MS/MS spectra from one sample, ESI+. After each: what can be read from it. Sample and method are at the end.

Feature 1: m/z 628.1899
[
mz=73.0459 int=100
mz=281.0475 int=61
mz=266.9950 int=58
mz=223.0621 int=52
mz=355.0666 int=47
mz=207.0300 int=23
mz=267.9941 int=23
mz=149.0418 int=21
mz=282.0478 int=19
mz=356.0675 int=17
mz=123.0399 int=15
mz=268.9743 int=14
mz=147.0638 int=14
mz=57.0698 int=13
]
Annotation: Fragments with one fitting formula: 57.0698 C4H9+. RT 36.9 min.

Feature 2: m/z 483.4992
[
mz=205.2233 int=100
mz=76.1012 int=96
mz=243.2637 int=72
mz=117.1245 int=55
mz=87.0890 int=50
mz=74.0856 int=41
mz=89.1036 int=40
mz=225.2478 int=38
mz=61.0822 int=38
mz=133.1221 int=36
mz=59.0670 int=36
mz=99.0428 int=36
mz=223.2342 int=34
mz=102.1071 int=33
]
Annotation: Fragments with one fitting formula: 133.1221 C7H17O2+. RT 37.0 min.

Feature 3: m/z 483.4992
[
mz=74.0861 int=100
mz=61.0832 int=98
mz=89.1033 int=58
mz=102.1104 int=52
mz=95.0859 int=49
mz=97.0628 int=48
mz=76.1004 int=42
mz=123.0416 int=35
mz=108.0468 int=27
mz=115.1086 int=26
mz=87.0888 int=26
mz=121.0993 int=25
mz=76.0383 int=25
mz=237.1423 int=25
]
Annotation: Fragments with one fitting formula: 76.0383 C2H6NO2+. RT 37.0 min.

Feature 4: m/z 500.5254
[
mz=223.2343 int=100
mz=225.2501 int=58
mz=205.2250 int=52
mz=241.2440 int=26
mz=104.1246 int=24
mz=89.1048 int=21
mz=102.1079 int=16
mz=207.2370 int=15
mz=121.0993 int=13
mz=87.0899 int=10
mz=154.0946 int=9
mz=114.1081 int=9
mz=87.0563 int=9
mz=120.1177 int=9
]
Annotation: Fragments with one fitting formula: 87.0899 C4H11N2+. RT 37.0 min.

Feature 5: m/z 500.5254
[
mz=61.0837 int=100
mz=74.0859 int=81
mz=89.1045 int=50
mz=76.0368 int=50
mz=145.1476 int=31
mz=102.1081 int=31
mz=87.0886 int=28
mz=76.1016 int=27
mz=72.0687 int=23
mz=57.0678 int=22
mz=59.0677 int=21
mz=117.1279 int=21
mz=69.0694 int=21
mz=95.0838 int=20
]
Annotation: Fragments with one fitting formula: 69.0694 C5H9+. RT 37.0 min.

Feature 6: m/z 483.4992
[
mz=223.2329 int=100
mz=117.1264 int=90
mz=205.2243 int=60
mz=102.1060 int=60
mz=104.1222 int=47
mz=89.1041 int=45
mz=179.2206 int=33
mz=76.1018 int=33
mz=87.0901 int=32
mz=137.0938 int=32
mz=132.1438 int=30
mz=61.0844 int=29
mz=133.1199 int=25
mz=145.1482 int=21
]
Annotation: Fragments with one fitting formula: 117.1264 C7H17O+, 87.0901 C4H11N2+. RT 37.0 min.

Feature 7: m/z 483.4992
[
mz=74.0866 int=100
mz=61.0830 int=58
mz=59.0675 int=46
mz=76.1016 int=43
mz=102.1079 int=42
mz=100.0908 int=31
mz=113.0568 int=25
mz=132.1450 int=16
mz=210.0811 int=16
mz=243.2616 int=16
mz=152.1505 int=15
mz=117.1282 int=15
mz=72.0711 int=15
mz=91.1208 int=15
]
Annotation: Not annotated. RT 37.0 min.

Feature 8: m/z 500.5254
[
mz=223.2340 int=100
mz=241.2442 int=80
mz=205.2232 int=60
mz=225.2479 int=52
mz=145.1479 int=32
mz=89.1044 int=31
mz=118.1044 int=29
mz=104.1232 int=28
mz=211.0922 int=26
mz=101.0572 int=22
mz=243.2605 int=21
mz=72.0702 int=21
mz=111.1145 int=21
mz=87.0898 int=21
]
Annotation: Unknown. RT 37.0 min.

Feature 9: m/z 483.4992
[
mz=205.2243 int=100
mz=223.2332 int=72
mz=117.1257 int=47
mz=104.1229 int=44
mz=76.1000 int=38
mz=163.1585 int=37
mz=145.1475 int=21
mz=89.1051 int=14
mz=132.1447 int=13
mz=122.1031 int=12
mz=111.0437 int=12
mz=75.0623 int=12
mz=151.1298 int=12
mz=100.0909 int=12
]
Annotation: Fragments with one fitting formula: 117.1257 C7H17O+, 111.0437 C6H7O2+. RT 37.1 min.

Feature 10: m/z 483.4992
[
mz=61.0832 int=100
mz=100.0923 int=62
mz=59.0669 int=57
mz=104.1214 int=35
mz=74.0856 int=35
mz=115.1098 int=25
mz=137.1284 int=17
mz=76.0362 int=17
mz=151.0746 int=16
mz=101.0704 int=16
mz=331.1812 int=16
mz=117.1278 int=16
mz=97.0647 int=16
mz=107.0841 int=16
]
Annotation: Fragments with one fitting formula: 107.0841 C8H11+, 101.0704 C4H9N2O+, 97.0647 C6H9O+. RT 37.1 min.

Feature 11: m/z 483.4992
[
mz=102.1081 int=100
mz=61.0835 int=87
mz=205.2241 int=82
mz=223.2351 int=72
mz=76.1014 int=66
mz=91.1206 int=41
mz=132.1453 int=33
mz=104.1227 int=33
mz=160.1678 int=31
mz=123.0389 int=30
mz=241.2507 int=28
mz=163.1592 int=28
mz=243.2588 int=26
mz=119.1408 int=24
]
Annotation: Fragments with one fitting formula: 160.1678 C9H22NO+. RT 37.1 min.

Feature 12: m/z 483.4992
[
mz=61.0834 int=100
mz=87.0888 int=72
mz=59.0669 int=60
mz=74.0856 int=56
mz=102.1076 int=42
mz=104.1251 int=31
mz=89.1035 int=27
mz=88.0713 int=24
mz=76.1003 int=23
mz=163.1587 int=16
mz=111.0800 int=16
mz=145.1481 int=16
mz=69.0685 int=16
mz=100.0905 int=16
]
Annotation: Fragments with one fitting formula: 111.0800 C7H11O+, 69.0685 C5H9+. RT 37.1 min.

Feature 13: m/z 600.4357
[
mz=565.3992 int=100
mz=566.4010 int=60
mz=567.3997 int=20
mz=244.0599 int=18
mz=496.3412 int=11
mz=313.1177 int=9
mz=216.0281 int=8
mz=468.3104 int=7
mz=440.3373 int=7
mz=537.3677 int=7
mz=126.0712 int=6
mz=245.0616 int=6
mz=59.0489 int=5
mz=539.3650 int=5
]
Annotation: Precursor loses H2O + NH3 to 565.3992. Fragments with one fitting formula: 59.0489 C3H7O+. RT 37.1 min.

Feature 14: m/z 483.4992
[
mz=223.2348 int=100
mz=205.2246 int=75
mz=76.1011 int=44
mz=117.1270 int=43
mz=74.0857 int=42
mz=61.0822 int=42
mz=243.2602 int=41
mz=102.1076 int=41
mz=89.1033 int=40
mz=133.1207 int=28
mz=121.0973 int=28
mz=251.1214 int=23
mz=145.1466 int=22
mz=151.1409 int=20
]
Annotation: Fragments with one fitting formula: 133.1207 C7H17O2+, 117.1270 C7H17O+. RT 37.2 min.

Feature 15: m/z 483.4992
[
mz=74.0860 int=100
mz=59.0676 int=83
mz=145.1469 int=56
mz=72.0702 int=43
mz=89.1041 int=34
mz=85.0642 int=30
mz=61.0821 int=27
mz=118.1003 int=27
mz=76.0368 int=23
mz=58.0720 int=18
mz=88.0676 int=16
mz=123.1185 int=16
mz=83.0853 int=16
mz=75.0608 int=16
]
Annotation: Fragments with one fitting formula: 83.0853 C6H11+. RT 37.2 min.

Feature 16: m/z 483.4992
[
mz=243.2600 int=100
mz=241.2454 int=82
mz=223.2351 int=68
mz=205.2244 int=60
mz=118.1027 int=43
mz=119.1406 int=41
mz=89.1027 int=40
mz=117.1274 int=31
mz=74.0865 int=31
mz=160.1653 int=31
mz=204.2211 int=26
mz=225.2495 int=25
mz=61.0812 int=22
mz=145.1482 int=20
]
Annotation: Fragments with one fitting formula: 117.1274 C7H17O+. RT 37.2 min.

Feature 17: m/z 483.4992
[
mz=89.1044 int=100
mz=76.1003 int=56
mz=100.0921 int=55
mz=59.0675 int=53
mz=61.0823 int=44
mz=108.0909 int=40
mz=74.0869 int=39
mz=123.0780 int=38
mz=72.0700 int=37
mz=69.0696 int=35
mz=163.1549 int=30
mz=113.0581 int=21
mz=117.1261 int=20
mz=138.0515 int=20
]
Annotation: Fragments with one fitting formula: 163.1549 C6H19N4O+, 117.1261 C7H17O+, 69.0696 C5H9+. RT 37.2 min.

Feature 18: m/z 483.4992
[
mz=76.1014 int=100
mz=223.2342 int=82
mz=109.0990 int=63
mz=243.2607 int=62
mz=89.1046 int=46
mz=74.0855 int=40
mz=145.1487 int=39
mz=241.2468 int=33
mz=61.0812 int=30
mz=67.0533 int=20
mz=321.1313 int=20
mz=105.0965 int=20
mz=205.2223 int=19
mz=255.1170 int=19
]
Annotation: Fragments with one fitting formula: 67.0533 C5H7+. RT 37.3 min.

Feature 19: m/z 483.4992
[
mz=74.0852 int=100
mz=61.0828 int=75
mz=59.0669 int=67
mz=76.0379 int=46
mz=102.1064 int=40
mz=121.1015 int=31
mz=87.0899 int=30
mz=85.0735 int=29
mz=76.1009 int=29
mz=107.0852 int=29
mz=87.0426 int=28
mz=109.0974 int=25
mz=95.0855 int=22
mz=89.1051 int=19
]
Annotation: Fragments with one fitting formula: 107.0852 C8H11+, 95.0855 C7H11+, 87.0899 C4H11N2+, 87.0426 C4H7O2+, 76.0379 C2H6NO2+. RT 37.3 min.

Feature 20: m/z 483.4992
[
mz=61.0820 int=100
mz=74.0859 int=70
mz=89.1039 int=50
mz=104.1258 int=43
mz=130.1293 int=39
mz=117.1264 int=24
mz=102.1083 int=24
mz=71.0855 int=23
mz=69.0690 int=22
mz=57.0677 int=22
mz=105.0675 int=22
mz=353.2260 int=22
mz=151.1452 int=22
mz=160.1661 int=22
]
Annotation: Fragments with one fitting formula: 117.1264 C7H17O+, 71.0855 C5H11+, 69.0690 C5H9+. RT 37.3 min.

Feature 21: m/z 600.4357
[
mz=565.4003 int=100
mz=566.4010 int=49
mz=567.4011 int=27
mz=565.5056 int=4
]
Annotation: Candidate ion formulas, none certain: C33H63NO6P+ 0.21. Precursor loses H2O + NH3 to 565.4003. RT 37.4 min.

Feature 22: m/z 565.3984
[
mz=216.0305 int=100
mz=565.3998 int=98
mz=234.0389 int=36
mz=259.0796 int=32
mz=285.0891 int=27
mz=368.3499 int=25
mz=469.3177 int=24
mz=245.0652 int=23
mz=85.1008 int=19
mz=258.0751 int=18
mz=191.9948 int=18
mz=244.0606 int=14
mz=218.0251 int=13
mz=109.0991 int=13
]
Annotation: Fragments with one fitting formula: 85.1008 C6H13+. RT 37.4 min.

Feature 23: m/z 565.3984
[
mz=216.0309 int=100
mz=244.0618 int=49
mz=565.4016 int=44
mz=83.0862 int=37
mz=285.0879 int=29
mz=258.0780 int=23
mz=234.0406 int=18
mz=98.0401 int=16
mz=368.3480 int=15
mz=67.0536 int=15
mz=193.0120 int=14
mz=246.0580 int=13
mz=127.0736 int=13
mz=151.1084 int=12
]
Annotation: Fragments with one fitting formula: 67.0536 C5H7+. RT 37.5 min.

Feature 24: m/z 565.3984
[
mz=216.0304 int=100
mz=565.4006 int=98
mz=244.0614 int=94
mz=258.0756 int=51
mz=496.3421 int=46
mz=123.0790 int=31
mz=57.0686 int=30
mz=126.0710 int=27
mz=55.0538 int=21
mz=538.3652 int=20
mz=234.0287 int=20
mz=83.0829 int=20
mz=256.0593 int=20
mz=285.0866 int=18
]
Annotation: Fragments with one fitting formula: 57.0686 C4H9+, 55.0538 C4H7+. RT 37.5 min.

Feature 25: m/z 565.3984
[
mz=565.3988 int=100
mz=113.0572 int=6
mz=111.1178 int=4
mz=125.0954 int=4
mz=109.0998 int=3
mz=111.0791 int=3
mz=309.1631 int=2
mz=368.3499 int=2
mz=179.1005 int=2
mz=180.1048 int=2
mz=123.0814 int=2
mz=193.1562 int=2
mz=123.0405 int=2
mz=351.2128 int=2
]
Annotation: Fragments with one fitting formula: 125.0954 C8H13O+, 109.0998 C8H13+. RT 37.6 min.

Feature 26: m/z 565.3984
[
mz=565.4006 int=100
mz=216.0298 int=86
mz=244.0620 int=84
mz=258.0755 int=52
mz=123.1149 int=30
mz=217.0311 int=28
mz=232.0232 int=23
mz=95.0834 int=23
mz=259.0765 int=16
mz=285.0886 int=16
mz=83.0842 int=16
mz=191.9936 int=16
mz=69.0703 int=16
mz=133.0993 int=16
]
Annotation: Fragments with one fitting formula: 133.0993 C10H13+, 83.0842 C6H11+, 69.0703 C5H9+. RT 37.6 min.

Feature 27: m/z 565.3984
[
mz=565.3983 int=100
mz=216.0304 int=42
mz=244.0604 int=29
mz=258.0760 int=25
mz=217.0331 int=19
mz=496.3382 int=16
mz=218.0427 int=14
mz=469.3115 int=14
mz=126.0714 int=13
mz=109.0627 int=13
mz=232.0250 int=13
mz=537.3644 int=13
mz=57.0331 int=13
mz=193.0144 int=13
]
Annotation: Precursor loses C2H4 to 537.3644. Fragments with one fitting formula: 57.0331 C3H5O+. RT 37.6 min.

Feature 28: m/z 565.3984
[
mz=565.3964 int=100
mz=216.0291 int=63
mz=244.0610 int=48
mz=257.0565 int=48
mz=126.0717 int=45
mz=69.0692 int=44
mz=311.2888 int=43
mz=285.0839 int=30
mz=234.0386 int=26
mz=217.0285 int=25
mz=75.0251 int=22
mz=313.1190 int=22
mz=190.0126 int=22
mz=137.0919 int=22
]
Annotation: Fragments with one fitting formula: 69.0692 C5H9+. RT 37.7 min.

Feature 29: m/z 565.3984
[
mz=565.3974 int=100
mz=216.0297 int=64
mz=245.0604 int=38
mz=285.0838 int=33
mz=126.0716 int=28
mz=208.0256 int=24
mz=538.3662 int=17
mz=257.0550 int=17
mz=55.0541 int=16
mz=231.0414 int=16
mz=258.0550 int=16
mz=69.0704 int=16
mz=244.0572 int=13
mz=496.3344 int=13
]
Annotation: Fragments with one fitting formula: 69.0704 C5H9+, 55.0541 C4H7+. RT 37.7 min.

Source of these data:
Source: Brachypodium distachyon
Acquired on: 6520 Quadrupole Time-of-Flight LC/MS
Study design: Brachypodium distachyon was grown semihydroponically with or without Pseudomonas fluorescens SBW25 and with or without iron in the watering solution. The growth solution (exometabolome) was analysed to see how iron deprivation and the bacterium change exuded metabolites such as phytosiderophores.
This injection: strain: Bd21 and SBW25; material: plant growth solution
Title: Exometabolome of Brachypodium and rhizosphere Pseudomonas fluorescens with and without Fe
